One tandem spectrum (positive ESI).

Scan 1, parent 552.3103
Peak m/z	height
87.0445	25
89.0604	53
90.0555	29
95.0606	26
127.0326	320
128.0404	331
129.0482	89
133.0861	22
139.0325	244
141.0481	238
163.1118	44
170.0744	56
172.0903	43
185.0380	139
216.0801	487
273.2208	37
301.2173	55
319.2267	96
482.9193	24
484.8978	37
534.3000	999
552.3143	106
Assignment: Best ion formula, uncertain: C28H46N3O6S+. Confidence 0.60. RT = 6.5 min.
Peaks:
- 127.0326 = C5H7N2S+
- 129.0482 = C5H9N2S+
- 139.0325 = C6H7N2S+
- 141.0481 = C6H9N2S+
- 163.1118 = C11H15O+
- 170.0744 = C7H12N3S+
- 172.0903 = C7H14N3S+
- 185.0380 = C7H9N2O2S+
- 216.0801 = C8H14N3O2S+
- 301.2173 = C20H29O2+
- 319.2267 = C20H31O3+
- 534.3000 = C28H44N3O5S+ (loss of H2O)
- 552.3143 = C28H46N3O6S+ (precursor)

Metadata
Sample origin: Pseudo-nitzschia delicatissima
Instrument: Q Exactive
Extract: 20% methanol
Method: Q Exactive, positive mode, top5 DDA
Material: cell extract
Dataset: Pseudonitzschia Cell Extracts 191228
